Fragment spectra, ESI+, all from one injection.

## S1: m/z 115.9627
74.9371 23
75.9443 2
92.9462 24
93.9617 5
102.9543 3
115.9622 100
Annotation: Reads as inorganic or metal-containing ion. A better scan would help confirm this. Confidence 0.77. Retention 14.6 min.

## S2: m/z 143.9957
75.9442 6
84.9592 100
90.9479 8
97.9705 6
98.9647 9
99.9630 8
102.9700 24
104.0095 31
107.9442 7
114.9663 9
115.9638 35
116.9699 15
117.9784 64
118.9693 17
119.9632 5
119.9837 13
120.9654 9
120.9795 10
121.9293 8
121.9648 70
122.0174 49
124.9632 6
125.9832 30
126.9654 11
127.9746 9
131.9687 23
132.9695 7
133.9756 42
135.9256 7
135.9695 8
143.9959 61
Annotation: Reads as inorganic or metal-containing ion. Confidence 0.80. Retention 14.7 min.

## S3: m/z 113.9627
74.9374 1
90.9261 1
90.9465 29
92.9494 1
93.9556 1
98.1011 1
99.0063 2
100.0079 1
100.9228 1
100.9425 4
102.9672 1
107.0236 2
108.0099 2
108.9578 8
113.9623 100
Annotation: Reads as inorganic or metal-containing ion. Confidence 0.80. Retention 14.7 min.

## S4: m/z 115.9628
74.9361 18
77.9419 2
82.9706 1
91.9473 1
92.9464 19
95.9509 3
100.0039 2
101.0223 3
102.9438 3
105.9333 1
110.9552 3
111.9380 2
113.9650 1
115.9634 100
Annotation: Reads as inorganic or metal-containing ion. Confidence 0.80. Retention 14.7 min.

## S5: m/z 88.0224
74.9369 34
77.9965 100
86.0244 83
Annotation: Ion formula probably C3H6NS+. A better scan would help confirm this. Retention 14.7 min.

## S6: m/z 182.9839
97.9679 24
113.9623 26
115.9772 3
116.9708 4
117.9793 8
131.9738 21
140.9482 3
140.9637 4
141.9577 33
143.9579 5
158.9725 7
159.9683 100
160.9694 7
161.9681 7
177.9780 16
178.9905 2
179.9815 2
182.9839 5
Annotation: Reads as inorganic or metal-containing ion. Confidence 0.80. Retention 14.7 min.

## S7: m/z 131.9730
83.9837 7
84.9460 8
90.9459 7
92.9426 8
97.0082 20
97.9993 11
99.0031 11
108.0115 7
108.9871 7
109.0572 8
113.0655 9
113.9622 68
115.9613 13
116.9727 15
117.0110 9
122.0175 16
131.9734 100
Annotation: Probably not a sample metabolite as such: iron adduct ion, FeC2H6NO2+. A better scan would help confirm this. Confidence 0.95. Retention 14.7 min.

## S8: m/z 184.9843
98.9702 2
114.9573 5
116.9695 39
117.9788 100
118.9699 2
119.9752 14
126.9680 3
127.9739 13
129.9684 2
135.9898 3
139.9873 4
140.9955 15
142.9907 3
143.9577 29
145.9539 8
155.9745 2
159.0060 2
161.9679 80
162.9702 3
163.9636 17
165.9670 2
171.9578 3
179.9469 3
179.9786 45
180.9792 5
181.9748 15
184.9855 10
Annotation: Reads as inorganic or metal-containing ion. Confidence 0.80. Retention 14.6 min.

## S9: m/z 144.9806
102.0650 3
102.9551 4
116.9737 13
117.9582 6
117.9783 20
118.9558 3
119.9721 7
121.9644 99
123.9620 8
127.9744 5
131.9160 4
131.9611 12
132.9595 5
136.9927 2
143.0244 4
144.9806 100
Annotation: Reads as inorganic or metal-containing ion. Confidence 0.80. Retention 14.6 min.

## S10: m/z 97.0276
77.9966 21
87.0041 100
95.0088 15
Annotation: Ion formula probably C5H5O2+. A better scan would help confirm this. Retention 14.7 min.

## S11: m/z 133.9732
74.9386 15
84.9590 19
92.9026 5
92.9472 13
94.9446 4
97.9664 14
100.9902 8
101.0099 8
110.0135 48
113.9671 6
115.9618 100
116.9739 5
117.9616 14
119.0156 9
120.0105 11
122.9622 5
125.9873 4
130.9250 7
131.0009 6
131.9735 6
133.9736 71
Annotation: Reads as inorganic or metal-containing ion. Confidence 0.80. Retention 14.7 min.

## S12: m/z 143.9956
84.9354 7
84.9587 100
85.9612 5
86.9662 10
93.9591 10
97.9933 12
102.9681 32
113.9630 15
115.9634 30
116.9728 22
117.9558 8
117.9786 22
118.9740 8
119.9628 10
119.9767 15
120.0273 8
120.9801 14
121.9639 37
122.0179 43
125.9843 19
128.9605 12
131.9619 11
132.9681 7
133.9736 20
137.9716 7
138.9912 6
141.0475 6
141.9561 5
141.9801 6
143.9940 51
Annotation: Reads as inorganic or metal-containing ion. Confidence 0.80. Retention 14.7 min.

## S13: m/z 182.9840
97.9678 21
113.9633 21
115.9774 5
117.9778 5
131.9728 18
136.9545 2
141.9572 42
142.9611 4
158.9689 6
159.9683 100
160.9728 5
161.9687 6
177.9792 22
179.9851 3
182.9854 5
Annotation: Reads as inorganic or metal-containing ion. Confidence 0.80. Retention 14.7 min.

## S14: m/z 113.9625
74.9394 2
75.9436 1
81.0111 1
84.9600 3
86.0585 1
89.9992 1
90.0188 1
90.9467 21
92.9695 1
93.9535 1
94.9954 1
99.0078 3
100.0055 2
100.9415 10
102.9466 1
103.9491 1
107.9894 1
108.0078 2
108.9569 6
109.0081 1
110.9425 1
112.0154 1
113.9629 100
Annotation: Reads as inorganic or metal-containing ion. Confidence 0.80. Retention 14.7 min.

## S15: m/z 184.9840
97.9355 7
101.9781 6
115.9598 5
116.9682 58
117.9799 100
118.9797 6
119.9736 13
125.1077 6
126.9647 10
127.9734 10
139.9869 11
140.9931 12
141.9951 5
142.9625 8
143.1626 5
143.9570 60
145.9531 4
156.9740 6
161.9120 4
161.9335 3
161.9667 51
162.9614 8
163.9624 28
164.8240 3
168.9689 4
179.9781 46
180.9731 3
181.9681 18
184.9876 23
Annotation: Reads as inorganic or metal-containing ion. Confidence 0.80. Retention 14.6 min.

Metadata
Source: Citrus sinensis
Instrument: maXis 4G
Preparation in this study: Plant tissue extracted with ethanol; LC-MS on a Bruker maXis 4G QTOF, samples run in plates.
This injection: material: Roots; hlb disease rating: 3.5; genotype: rootstock: Cleopatra Mandarin; strain: Temple
Dataset: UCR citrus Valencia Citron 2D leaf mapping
